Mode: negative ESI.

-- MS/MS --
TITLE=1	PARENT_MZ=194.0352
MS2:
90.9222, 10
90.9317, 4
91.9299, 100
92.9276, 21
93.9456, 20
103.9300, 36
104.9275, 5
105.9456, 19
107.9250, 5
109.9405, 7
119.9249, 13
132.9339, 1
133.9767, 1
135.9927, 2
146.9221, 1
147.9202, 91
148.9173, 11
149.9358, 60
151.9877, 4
Likely inorganic or metal-containing ion. Confidence 0.80. The spectrum may be mixed. Eluted at 3.2 min. Collision energy 21.5.

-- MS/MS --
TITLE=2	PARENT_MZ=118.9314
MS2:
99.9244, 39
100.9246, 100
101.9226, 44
Likely inorganic or metal-containing ion. Confidence 0.80. The spectrum may be mixed. Eluted at 3.2 min. Collision energy 21.5.

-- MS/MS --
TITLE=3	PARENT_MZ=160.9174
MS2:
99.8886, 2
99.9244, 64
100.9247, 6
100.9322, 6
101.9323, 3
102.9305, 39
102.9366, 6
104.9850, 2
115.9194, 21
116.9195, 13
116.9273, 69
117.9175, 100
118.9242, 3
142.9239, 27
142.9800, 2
Likely inorganic or metal-containing ion. Confidence 0.80. The spectrum may be mixed. Eluted at 3.3 min. Collision energy 21.5.

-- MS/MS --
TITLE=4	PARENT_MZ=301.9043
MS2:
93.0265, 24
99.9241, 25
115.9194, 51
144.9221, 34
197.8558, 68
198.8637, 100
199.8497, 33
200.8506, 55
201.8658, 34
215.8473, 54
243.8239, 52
Likely inorganic or metal-containing ion. Confidence 0.80. Eluted at 3.3 min. Collision energy 21.5.

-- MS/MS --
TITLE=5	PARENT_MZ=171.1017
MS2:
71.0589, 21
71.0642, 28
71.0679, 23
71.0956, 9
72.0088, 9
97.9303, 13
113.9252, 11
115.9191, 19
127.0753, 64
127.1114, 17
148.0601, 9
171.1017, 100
Unassigned. The spectrum may be mixed. Eluted at 3.3 min. Collision energy 21.5.

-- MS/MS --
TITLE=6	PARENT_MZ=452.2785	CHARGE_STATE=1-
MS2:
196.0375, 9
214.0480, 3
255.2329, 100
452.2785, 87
Probably LPE 16:0, C21H44NO7P, as [M-H]-. Confidence 0.78. Eluted at 3.3 min. Collision energy 21.5.
Fragment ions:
m/z 452.2785 precursor
m/z 255.2329 C16H31O2-
m/z 196.0375 C5H11NO5P-

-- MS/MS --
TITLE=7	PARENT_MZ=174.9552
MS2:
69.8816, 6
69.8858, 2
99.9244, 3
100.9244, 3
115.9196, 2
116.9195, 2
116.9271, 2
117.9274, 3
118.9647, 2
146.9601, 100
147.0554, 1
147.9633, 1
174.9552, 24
Likely inorganic or metal-containing ion. Confidence 0.80. Eluted at 3.3 min. Collision energy 21.5.

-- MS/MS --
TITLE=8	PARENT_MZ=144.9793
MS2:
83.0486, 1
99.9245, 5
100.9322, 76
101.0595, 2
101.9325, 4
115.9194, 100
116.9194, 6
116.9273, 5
Likely inorganic or metal-containing ion. Confidence 0.80. The spectrum may be mixed. Eluted at 3.3 min. Collision energy 21.5.

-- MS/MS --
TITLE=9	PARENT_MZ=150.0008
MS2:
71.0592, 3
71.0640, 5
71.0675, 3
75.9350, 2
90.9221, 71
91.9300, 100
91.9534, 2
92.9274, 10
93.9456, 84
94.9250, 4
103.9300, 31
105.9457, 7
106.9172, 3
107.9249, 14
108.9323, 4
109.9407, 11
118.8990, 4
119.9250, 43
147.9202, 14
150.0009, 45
Likely inorganic or metal-containing ion. Confidence 0.80. The spectrum may be mixed. Eluted at 3.3 min. Collision energy 21.5.

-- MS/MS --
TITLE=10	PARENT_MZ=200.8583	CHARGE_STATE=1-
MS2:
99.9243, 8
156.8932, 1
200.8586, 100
Likely inorganic or metal-containing ion. This scan alone may not settle the call. Confidence 0.78. Eluted at 3.3 min. Collision energy 21.5.

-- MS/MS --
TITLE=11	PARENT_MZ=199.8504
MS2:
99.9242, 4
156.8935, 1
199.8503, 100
Likely inorganic or metal-containing ion. This scan alone may not settle the call. Confidence 0.78. Eluted at 3.3 min. Collision energy 21.5.

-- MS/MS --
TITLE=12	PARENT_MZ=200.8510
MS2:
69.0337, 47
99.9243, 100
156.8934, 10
Likely inorganic or metal-containing ion. Confidence 0.80. The spectrum may be mixed. Eluted at 3.3 min. Collision energy 21.5.

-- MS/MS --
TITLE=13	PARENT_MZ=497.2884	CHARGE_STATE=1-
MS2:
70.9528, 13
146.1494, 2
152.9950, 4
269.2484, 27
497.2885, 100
Probably LPG 17:0, C23H47O9P, as [M-H]-. Confidence 0.75. Eluted at 3.3 min. Collision energy 21.5.
Fragment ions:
m/z 497.2885 precursor
m/z 269.2484 C17H33O2-
m/z 152.9950 C3H6O5P-

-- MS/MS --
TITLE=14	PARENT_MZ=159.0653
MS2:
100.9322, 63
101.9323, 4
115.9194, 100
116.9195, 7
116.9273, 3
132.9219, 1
Likely inorganic or metal-containing ion. Confidence 0.80. The spectrum may be mixed. Eluted at 3.3 min. Collision energy 21.5.

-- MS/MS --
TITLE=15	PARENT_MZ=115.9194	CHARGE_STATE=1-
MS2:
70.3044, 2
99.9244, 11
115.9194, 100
Likely inorganic or metal-containing ion. This scan alone may not settle the call. Confidence 0.78. Eluted at 3.3 min. Collision energy 21.5.

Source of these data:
Organism: Solanum lycopersicum
Acquired on: Thermo Q Exactive Plus Orbitrap
Preparation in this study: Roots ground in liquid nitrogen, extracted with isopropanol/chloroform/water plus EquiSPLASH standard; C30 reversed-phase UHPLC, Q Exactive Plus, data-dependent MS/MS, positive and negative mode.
Strain: Moneymaker
Material: roots
Extract: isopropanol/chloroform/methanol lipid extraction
Treatment: control (no waterlogging)
Method: C30 reversed phase, negative mode
Dataset: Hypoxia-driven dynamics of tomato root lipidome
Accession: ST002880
